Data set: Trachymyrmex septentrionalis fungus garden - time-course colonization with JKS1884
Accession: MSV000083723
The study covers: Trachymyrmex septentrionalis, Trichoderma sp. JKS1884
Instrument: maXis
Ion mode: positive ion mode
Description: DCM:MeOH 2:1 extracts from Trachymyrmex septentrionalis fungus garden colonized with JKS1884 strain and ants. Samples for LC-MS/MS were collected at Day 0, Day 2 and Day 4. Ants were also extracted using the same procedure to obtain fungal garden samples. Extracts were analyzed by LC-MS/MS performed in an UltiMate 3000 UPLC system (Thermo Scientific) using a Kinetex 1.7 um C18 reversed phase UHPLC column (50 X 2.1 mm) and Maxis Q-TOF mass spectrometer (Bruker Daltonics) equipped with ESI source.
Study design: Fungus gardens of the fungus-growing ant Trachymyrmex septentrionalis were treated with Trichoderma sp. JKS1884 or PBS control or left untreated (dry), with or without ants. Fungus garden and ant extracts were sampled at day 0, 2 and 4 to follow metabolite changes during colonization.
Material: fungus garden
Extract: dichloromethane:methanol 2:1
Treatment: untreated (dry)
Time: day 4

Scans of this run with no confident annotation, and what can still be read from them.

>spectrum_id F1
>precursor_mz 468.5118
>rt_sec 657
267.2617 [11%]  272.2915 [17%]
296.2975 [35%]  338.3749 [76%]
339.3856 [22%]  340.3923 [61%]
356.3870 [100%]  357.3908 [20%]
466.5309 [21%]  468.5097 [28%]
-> Ion formula C31H66NO+; adduct and structure open. A better scan would help confirm this.

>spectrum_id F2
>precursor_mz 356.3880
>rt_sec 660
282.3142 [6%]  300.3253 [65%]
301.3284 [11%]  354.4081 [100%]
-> Best ion formula, uncertain: C23H50NO+. May be an in-source fragment. Much of the strong signal is not assigned to this ion.

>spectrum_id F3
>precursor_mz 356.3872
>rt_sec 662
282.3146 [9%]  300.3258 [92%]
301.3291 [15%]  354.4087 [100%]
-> Best ion formula, uncertain: C23H50NO+. May be an in-source fragment.

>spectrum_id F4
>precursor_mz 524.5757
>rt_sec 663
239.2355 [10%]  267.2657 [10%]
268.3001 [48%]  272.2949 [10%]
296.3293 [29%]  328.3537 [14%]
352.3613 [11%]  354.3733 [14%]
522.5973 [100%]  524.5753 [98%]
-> Best ion formula, uncertain: C35H74NO+.

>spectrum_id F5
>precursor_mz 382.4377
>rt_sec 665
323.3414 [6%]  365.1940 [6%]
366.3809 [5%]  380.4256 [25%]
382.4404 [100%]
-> Best ion formula, uncertain: C26H56N+. A better scan would help confirm this.

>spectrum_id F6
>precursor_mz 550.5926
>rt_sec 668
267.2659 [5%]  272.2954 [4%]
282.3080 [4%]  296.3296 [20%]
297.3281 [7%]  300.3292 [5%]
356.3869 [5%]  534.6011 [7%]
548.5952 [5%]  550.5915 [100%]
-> Best ion formula, uncertain: C37H76NO+.

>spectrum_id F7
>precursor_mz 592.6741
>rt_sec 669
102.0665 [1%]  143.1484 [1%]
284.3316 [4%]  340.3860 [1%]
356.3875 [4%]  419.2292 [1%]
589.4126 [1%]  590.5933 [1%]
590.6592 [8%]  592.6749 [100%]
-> Ion formula C41H86N+; adduct and structure open. A better scan would help confirm this.

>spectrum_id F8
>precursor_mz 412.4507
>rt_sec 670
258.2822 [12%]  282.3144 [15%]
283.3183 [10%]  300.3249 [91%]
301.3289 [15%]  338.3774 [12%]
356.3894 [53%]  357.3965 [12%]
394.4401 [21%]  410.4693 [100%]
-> Best ion formula, uncertain: C27H58NO+. A better scan would help confirm this.

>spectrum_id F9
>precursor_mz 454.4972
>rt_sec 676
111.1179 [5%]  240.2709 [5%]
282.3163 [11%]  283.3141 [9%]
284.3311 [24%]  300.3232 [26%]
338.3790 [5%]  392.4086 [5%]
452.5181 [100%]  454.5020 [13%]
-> Best ion formula, uncertain: C30H64NO+. A better scan would help confirm this.

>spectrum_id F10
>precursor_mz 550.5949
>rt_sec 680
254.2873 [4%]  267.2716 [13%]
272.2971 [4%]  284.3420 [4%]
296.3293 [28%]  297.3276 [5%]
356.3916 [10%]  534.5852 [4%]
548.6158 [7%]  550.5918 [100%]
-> Best ion formula, uncertain: C37H76NO+. A better scan would help confirm this.

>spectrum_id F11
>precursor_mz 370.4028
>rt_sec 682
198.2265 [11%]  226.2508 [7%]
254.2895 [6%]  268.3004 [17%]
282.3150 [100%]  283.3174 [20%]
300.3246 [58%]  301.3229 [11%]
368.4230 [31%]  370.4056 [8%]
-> Best ion formula, uncertain: C24H52NO+. A better scan would help confirm this.

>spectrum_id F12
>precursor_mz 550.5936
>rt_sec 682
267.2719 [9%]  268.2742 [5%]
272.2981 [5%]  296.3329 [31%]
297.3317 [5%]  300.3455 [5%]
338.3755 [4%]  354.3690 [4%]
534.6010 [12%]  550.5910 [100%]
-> Best ion formula, uncertain: C37H76NO+. A better scan would help confirm this.

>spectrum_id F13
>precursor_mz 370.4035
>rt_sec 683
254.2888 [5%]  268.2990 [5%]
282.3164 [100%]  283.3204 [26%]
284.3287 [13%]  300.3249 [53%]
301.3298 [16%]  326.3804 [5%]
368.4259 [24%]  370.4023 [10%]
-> Best ion formula, uncertain: C24H52NO+. A better scan would help confirm this.

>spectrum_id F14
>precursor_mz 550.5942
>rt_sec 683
267.2672 [11%]  272.2941 [7%]
284.3303 [7%]  296.3318 [43%] [C20H42N+]
297.3387 [3%]  356.3903 [11%] [C23H50NO+]
357.3910 [6%]  534.5867 [3%]
548.6124 [8%]  550.5925 [100%] [precursor]
-> Best ion formula, uncertain: C37H76NO+. A better scan would help confirm this. Estimated probability 0.78.

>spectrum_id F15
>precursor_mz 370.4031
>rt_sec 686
268.3002 [4%] [C18H38N+]  282.3162 [100%] [C19H40N+ (loss of C5H12O)]
283.3175 [21%]  284.3304 [8%]
300.3257 [50%] [C19H42NO+ (loss of C5H10)]  301.3282 [6%]
368.4276 [11%]  370.4067 [8%] [precursor]
-> Best ion formula, uncertain: C24H52NO+. A better scan would help confirm this. Estimated probability 0.86.

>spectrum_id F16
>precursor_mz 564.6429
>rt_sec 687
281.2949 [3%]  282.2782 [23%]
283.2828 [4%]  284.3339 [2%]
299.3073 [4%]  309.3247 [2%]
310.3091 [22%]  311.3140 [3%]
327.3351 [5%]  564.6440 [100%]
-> Best ion formula, uncertain: C39H82N+. A better scan would help confirm this.

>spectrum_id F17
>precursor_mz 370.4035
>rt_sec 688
170.1913 [4%] [C11H24N+]  240.2712 [4%] [C16H34N+]
268.2994 [5%]  282.3151 [100%] [C19H40N+ (loss of C5H12O)]
283.3194 [17%]  284.3274 [8%]
300.3255 [56%]  301.3301 [16%]
368.4231 [7%]  370.4033 [11%] [precursor]
-> Best ion formula, uncertain: C24H52NO+. A better scan would help confirm this. Estimated probability 0.86.

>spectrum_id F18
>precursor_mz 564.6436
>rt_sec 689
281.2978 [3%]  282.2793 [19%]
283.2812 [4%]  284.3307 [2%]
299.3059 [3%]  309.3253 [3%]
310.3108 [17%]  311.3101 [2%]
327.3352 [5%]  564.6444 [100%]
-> Best ion formula, uncertain: C39H82N+. A better scan would help confirm this.

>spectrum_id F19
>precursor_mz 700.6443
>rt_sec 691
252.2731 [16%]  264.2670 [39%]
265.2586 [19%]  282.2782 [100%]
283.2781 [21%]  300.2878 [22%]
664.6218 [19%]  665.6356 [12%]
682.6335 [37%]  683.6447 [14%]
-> Ion formula C42H86NO6+; adduct and structure open. A better scan would help confirm this.

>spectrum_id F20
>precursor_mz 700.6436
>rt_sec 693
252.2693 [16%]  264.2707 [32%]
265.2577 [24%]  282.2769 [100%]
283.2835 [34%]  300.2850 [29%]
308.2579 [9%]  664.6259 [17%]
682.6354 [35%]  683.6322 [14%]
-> C42H86NO6+; most likely C42H85NO6 as [M+H]+. No structure assigned.

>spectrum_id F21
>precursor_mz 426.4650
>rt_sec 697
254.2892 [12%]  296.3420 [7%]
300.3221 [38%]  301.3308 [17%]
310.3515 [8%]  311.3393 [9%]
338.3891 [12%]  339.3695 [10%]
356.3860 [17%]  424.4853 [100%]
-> Best ion formula, uncertain: C28H60NO+. A better scan would help confirm this. Much of the strong signal is not assigned to this ion.

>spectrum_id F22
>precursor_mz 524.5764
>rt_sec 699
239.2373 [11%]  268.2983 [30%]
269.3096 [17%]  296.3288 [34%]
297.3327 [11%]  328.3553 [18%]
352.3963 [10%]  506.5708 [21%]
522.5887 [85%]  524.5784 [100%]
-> Best ion formula, uncertain: C35H74NO+. A better scan would help confirm this.

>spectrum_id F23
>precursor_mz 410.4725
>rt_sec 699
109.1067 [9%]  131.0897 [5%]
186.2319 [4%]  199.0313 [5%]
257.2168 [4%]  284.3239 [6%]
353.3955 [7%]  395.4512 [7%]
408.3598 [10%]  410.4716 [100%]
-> Best ion formula, uncertain: C28H60N+. A better scan would help confirm this.

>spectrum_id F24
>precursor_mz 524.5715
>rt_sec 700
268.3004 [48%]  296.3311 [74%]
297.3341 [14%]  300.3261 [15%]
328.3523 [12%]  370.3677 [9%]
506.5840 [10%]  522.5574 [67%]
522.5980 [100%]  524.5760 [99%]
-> Best ion formula, uncertain: C35H74NO+. A better scan would help confirm this.

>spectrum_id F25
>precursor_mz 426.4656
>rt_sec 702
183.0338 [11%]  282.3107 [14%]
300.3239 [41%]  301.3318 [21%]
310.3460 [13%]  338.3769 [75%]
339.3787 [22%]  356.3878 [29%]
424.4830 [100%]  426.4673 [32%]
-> Best ion formula, uncertain: C28H60NO+. A better scan would help confirm this.

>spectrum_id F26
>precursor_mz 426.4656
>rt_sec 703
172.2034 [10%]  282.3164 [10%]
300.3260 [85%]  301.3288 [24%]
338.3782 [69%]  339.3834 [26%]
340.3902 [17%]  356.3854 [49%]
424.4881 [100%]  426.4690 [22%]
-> Best ion formula, uncertain: C28H60NO+. A better scan would help confirm this.

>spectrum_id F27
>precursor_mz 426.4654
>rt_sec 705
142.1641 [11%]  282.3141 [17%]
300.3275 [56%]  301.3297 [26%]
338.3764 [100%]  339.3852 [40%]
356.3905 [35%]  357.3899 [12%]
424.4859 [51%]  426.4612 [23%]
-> Best ion formula, uncertain: C28H60NO+. A better scan would help confirm this.

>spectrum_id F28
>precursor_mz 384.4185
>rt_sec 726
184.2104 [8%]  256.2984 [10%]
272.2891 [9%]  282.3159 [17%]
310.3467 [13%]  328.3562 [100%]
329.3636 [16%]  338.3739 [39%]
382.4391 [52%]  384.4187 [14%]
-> Ion formula C25H54NO+; adduct and structure open. A better scan would help confirm this.

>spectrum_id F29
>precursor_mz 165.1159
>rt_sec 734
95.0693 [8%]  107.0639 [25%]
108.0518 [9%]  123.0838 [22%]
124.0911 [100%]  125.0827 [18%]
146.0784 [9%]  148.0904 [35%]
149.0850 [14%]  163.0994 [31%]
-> Precursor loses NH3 to 148.0904.

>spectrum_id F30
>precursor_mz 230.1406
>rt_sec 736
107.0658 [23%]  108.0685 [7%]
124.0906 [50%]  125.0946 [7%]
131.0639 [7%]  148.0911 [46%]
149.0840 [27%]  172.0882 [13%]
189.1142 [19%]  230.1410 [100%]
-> Ion formula C12H16N5+; adduct and structure open. A better scan would help confirm this.
